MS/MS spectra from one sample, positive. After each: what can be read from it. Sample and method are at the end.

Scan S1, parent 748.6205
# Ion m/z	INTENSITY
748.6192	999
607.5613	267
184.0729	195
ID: Probably PC O-34:0, C42H86NO7P, as [M+H]+. RT = 8.0 min.
Peaks: 184.0729: C5H15NO4P+; 607.5613: C39H75O4+; 748.6192: precursor

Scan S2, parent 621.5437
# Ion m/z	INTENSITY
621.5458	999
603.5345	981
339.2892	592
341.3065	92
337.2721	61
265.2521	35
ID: Tentative composition C39H73O5+. RT = 8.1 min.
Peaks: 337.2721: C21H37O3+; 339.2892: C21H39O3+; 341.3065: C21H41O3+; 603.5345: C39H71O4+ loss of H2O; 621.5458: precursor

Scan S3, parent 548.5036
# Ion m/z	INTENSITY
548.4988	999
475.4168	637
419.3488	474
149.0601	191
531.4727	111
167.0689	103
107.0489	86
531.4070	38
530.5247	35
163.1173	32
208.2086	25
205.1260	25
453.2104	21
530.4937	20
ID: [M+NH4]+ of C35H62O3; probably Irganox 1076, CCCCCCCCCCCCCCCCCCOC(=O)CCc1cc(C(C)(C)C)c(O)c(C(C)(C)C)c1 or a near isomer. Likely class: Fatty Acyls. RT = 8.2 min.
Possible structures for C35H62O3 [M+NH4]+ (probability): Irganox 1076, CCCCCCCCCCCCCCCCCCOC(=O)CCc1cc(C(C)(C)C)c(O)c(C(C)(C)C)c1: 76%; octadecyl 3-(2,3-ditert-butyl-4-hydroxyphenyl)propanoate, CCCCCCCCCCCCCCCCCCOC(=O)CCc1ccc(O)c(C(C)(C)C)c1C(C)(C)C: 3%; none of these: 21%
Peaks: 107.0489: C7H7O+; 149.0601: C9H9O2+; 167.0689: C9H11O3+; 419.3488: C27H47O3+; 475.4168: C31H55O3+ loss of C4H11N; 531.4727: C35H63O3+ loss of NH3; 548.4988: precursor

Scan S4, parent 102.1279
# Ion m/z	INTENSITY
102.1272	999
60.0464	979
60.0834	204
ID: Tentative composition C6H16N+. RT = 8.3 min

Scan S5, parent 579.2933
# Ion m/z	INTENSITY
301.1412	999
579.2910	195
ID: Tentative composition C32H44NaO8+. A better scan would help confirm this. RT = 8.3 min

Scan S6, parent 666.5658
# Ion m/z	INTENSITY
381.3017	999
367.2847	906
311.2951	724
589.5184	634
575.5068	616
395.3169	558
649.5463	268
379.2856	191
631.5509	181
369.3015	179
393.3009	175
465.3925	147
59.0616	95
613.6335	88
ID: Tentative composition C40H76NO6+. RT = 8.3 min.
Peaks: 311.2951: C20H39O2+; 367.2847: C22H39O4+; 369.3015: C22H41O4+; 379.2856: C23H39O4+; 381.3017: C23H41O4+; 393.3009: C24H41O4+; 395.3169: C24H43O4+; 465.3925: C29H53O4+; 589.5184: C38H69O4+ loss of C2H7NO2; 631.5509: C40H73NO4+•

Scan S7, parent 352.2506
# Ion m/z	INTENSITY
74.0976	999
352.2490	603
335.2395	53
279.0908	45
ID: Composition C20H34NO4+; not identified further. A better scan would help confirm this. RT = 8.3 min

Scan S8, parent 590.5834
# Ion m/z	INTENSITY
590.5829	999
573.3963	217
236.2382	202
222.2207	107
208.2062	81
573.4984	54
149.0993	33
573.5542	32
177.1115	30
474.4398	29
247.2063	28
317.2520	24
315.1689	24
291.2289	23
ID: Mass differences fit NH3 to 573.5542. RT = 8.3 min

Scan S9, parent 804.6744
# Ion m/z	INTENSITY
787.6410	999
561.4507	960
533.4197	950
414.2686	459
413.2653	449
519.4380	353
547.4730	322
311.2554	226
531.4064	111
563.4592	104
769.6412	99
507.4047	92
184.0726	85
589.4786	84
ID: Tentative composition C49H90NO7+. RT = 8.3 min.
Peaks: 311.2554: C19H35O3+; 413.2653: C26H37O4+; 507.4047: C31H55O5+; 519.4380: C33H59O4+; 531.4064: C33H55O5+; 533.4197: C33H57O5+; 547.4730: C35H63O4+; 561.4507: C35H61O5+; 589.4786: C37H65O5+; 787.6410: C49H87O7+ loss of NH3

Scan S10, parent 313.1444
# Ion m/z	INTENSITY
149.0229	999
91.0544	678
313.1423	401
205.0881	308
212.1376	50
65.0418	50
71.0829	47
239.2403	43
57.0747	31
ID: Tentative composition C19H21O4+. Possibly formed in the source. RT = 8.4 min.
Peaks: 91.0544: C7H7+; 149.0229: C8H5O3+; 313.1423: precursor

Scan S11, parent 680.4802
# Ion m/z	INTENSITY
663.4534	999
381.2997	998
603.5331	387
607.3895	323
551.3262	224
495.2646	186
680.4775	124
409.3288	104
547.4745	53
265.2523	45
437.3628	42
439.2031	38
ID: [M+NH4]+ of C42H63O4P; best candidate, uncertain: Tris(2,4-di-tert-butylphenyl)phosphate, CC(C)(C)c1ccc(OP(=O)(Oc2ccc(C(C)(C)C)cc2C(C)(C)C)Oc2ccc(C(C)(C)C)cc2C(C)(C)C)c(C(C)(C)C)c1. RT = 8.4 min.
Possible structures for C42H63O4P [M+NH4]+ (probability): Tris(2,4-di-tert-butylphenyl)phosphate, CC(C)(C)c1ccc(OP(=O)(Oc2ccc(C(C)(C)C)cc2C(C)(C)C)Oc2ccc(C(C)(C)C)cc2C(C)(C)C)c(C(C)(C)C)c1: 60%; none of these: 40%
Peaks: 265.2523: C18H33O+; 495.2646: C30H40O4P+; 551.3262: C34H48O4P+; 607.3895: C38H56O4P+ loss of C4H11N; 663.4534: C42H64O4P+ loss of NH3; 680.4775: precursor

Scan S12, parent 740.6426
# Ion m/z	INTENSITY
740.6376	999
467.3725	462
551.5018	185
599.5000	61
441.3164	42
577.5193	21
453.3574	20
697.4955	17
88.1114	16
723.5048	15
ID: Tentative composition C44H86NO7+. RT = 8.4 min.
Peaks: 453.3574: C27H49O5+; 467.3725: C28H51O5+; 551.5018: C35H67O4+; 577.5193: C37H69O4+; 740.6376: precursor

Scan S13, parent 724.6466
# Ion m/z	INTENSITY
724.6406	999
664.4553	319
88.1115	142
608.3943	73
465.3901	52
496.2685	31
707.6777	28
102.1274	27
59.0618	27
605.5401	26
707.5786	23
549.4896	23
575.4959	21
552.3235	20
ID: Fragments with one fitting formula: 102.1274 C6H16N+, 88.1115 C5H14N+. RT = 8.5 min

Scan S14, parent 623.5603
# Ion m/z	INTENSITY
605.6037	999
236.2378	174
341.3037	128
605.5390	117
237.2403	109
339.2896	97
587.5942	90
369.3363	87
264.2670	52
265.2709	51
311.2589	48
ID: Composition C39H75O5+; not identified further. Much of the strong signal is not assigned to this ion. RT = 8.5 min

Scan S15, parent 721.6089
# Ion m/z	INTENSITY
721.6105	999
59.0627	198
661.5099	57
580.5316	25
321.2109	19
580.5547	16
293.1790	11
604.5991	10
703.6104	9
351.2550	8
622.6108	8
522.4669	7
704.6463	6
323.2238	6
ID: Tentative composition C43H81N2O6+. This ion alone may not settle the call. RT = 8.5 min

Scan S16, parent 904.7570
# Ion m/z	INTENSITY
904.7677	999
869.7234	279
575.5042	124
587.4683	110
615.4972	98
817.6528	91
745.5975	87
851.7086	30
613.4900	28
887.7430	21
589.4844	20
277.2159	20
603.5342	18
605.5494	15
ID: C55H102NO8+; most likely C55H98O8 as [M+NH4]+. No structure assigned. Likely class: Glycerolipids. A better scan would help confirm this. RT = 8.5 min.
Peaks: 277.2159: C18H29O2+; 575.5042: C37H67O4+; 587.4683: C37H63O5+; 589.4844: C37H65O5+; 603.5342: C39H71O4+; 605.5494: C39H73O4+; 615.4972: C39H67O5+; 745.5975: C46H81O7+; 817.6528: C50H89O8+ loss of C5H13N; 851.7086: C55H95O6+ loss of 2 H2O + NH3; 869.7234: C55H97O7+ loss of H2O + NH3; 904.7677: precursor

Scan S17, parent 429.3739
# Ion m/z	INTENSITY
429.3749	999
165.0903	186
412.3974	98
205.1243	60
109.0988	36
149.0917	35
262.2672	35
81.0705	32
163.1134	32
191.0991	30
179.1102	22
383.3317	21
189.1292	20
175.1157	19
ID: Tentative composition C29H49O2+. RT = 8.5 min

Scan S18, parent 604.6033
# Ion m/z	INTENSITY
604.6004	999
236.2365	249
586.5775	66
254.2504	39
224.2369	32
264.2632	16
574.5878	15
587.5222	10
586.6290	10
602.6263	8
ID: Tentatively the lipid Cer 40:1;O2 (C40H79NO3, [M+H-H2O]+). RT = 8.5 min.
Peaks: 224.2369: C15H30N+; 236.2365: C16H30N+; 574.5878: C39H76NO+ loss of CH2O; 604.6004: precursor

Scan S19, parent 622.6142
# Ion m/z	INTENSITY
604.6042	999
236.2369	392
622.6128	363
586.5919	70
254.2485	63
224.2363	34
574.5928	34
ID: Tentatively the lipid Cer 40:1;O2 (C40H79NO3, [M+H]+). RT = 8.5 min.
Peaks: 236.2369: C16H30N+; 254.2485: C16H32NO+; 586.5919: C40H76NO+ loss of 2 H2O; 604.6042: C40H78NO2+ loss of H2O; 622.6128: precursor

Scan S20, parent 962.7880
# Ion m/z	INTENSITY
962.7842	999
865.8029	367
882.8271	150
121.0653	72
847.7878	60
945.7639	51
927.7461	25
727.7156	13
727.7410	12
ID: Mass differences fit NH3 to 945.7639. Fragments with one fitting formula: 121.0653 C8H9O+. RT = 8.6 min

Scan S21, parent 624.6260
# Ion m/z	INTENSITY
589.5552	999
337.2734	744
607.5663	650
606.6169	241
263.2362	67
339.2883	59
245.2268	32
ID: Tentatively the lipid Cer 40:0;O2 (C40H81NO3, [M+H]+). Much of the strong signal is not assigned to this ion. RT = 8.6 min

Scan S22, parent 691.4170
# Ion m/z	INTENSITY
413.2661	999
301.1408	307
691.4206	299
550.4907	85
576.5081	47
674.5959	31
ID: Tentative composition C40H60NaO8+. RT = 8.6 min

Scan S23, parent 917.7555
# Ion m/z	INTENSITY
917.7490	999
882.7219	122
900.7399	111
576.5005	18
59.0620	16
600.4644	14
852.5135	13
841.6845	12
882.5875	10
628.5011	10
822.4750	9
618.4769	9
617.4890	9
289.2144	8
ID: Tentative composition C55H101N2O8+. This ion alone may not settle the call. RT = 8.7 min.
Peaks: 289.2144: C19H29O2+; 576.5005: C36H66NO4+; 600.4644: C37H62NO5+; 617.4890: C37H65N2O5+; 841.6845: C53H93O7+ loss of C2H8N2O; 882.7219: C55H96NO7+ loss of H2O + NH3; 917.7490: precursor

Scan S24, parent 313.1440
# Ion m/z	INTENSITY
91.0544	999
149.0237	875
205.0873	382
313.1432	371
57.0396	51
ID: [M+H]+ of C19H20O4; probably Benzyl butyl phthalate, CCCCOC(=O)c1ccccc1C(=O)OCc1ccccc1 or a near isomer. Likely class: Benzene and substituted derivatives. RT = 8.7 min.
Possible structures for C19H20O4 [M+H]+ (probability): Benzyl butyl phthalate, CCCCOC(=O)c1ccccc1C(=O)OCc1ccccc1: 45%; none of these: 55%
Peaks: 91.0544: C7H7+; 149.0237: C8H5O3+; 313.1432: precursor

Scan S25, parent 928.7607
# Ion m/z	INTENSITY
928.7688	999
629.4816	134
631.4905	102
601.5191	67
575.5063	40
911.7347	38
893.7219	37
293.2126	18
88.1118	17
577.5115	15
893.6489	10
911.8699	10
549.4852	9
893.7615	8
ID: Mass differences fit NH3 to 911.7347, H2O + NH3 to 893.7219. Fragments with one fitting formula: 88.1118 C5H14N+. RT = 8.8 min

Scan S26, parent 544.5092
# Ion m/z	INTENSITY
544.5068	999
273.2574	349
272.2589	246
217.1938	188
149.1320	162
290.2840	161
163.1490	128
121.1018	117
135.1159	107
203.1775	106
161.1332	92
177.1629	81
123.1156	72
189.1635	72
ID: Tentative composition C36H66NO2+. A better scan would help confirm this. RT = 8.8 min.
Peaks: 121.1018: C9H13+; 123.1156: C9H15+; 135.1159: C10H15+; 149.1320: C11H17+; 161.1332: C12H17+; 177.1629: C13H21+; 189.1635: C14H21+; 217.1938: C16H25+; 272.2589: C16H34NO2+; 273.2574: C20H33+; 290.2840: C20H36N+; 544.5068: precursor

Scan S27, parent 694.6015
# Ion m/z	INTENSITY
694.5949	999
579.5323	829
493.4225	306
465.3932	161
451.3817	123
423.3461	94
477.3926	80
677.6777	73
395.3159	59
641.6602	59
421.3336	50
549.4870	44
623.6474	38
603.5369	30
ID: Tentative composition C42H80NO6+. RT = 8.8 min.
Peaks: 395.3159: C24H43O4+; 423.3461: C26H47O4+; 465.3932: C29H53O4+; 477.3926: C30H53O4+; 493.4225: C31H57O4+; 549.4870: C35H65O4+; 579.5323: C37H71O4+; 694.5949: precursor

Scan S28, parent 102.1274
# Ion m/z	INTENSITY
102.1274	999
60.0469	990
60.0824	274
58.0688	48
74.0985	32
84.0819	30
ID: Tentative composition C6H16N+. Possibly formed in the source. RT = 8.8 min

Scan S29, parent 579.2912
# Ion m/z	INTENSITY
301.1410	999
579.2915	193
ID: Tentative composition C32H44NaO8+. A better scan would help confirm this. RT = 8.8 min

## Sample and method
Organism: Aedes albopictus
Study design: Aedes albopictus were reared under short-day (diapause-inducing) or long-day (diapause-averting) photoperiod. Eggs were snap-frozen 11 days after oviposition. The study compares metabolomic and lipidomic profiles of diapausing and non-diapausing eggs.
Run details: method: QTOF positive mode; treatment: short day photoperiod (8h light:16h dark), diapause; time: 11 days post-oviposition; material: eggs
Project: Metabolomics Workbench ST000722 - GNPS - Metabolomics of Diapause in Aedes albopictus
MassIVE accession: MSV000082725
